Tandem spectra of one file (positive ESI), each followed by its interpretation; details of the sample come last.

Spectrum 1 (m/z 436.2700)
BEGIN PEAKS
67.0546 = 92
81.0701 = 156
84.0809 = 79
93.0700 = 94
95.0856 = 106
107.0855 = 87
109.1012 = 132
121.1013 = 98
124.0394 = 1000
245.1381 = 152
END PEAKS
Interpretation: By mass alone: 109.1012 C8H13+, 107.0855 C8H11+, 95.0856 C7H11+, 93.0700 C7H9+, 84.0809 C5H10N+, 81.0701 C6H9+, 67.0546 C5H7+. Ranked ion formulas (unconfirmed): C24H38NO6+ 0.48. Elutes at 3.5 min.

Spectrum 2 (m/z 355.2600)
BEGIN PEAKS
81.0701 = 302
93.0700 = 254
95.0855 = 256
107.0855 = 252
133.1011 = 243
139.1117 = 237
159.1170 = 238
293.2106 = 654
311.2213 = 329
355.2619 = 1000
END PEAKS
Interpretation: By mass alone: 159.1170 C12H15+, 107.0855 C8H11+, 95.0855 C7H11+, 93.0700 C7H9+, 81.0701 C6H9+. Ranked ion formulas (unconfirmed): C19H35N2O4+ 0.34. Elutes at 3.5 min.

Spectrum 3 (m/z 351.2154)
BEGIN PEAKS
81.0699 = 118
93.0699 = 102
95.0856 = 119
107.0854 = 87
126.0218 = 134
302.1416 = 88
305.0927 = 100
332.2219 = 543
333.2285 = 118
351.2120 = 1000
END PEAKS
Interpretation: By mass alone: 107.0854 C8H11+, 95.0856 C7H11+, 93.0699 C7H9+, 81.0699 C6H9+. Elutes at 3.5 min.

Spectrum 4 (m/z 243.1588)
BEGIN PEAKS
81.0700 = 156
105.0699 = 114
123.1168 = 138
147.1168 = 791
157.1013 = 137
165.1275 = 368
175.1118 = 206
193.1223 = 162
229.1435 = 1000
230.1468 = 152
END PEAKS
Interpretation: A weak lead: FA 12:2;O2 methyl ester, C13H22O4, [M+H]+. (p = 0.54). Elutes at 3.5 min.
Peak formulas, by exact mass: 81.0700 C6H9+; 105.0699 C8H9+; 123.1168 C9H15+; 147.1168 C11H15+ (C2H8O4 lost); 157.1013 C12H13+ (CH10O4 lost); 165.1275 C11H17O+ (C2H6O3 lost); 175.1118 C12H15O+ (CH8O3 lost); 193.1223 C12H17O2+ (CH6O2 lost); 229.1435 C12H21O4+ (CH2 lost)

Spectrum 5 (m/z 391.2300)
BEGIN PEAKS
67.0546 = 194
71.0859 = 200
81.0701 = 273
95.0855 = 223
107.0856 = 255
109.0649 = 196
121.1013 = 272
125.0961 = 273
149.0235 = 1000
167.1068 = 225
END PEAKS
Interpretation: Tentative composition C15H31N6O6+. This spectrum alone may not be enough to confirm it. (p = 0.56). Elutes at 3.5 min.
Peak formulas, by exact mass: 67.0546 C5H7+; 71.0859 C5H11+; 81.0701 C6H9+; 95.0855 C7H11+; 107.0856 C8H11+; 109.0649 C7H9O+; 125.0961 C8H13O+; 149.0235 C8H5O3+; 167.1068 C10H15O2+
Possible structures for C15H30N6O6 [M+H]+ (probability): Hexa(methoxymethyl)melamine, COCN(COC)c1nc(N(COC)COC)nc(N(COC)COC)n1 (0.23); not listed (0.77)

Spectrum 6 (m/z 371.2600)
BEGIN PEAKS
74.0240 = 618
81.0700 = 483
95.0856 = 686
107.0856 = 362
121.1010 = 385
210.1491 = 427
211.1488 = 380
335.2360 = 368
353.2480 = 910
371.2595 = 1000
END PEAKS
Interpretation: Likely formula C24H38O5 ([M+H-2H2O]+, ion C24H35O3+). (p = 0.71). Elutes at 3.5 min.
Peak formulas, by exact mass: 81.0700 C6H9+; 95.0856 C7H11+; 107.0856 C8H11+; 211.1488 C16H19+; 335.2360 C24H31O+ (2 H2O lost); 353.2480 C24H33O2+ (H2O lost); 371.2595 C24H35O3+ (precursor)

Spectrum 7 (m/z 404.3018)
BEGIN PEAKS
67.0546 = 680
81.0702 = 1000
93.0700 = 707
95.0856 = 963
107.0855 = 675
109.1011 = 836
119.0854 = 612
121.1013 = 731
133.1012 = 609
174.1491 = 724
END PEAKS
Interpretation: Tentative composition C21H42NO6+. A better scan would help confirm this. (p = 0.73). Elutes at 3.5 min.
Peak formulas, by exact mass: 67.0546 C5H7+; 81.0702 C6H9+; 93.0700 C7H9+; 95.0856 C7H11+; 107.0855 C8H11+; 109.1011 C8H13+; 119.0854 C9H11+; 174.1491 C9H20NO2+

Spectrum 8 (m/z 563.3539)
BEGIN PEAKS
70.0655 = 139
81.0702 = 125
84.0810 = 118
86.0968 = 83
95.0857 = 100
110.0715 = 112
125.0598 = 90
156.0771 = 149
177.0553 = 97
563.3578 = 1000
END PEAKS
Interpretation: By mass alone: 95.0857 C7H11+, 86.0968 C5H12N+, 84.0810 C5H10N+, 81.0702 C6H9+, 70.0655 C4H8N+. Ranked ion formulas (unconfirmed): C27H51N2O10+ 0.14. Elutes at 3.5 min.

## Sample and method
Organism: Mus musculus
Acquired on: Q Exactive
Preparation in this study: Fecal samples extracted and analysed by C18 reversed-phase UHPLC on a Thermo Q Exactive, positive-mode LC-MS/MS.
This injection: material: feces; time: before sleep disruption; medium: regular chow diet; latitude and longitude as deposited: 42.06 N, 87.67 W; method: C18 RP UHPLC, Q Exactive, positive mode; treatment: control (no sleep disruption); strain: C57BL/6N
Data set: ONR MouseStudy
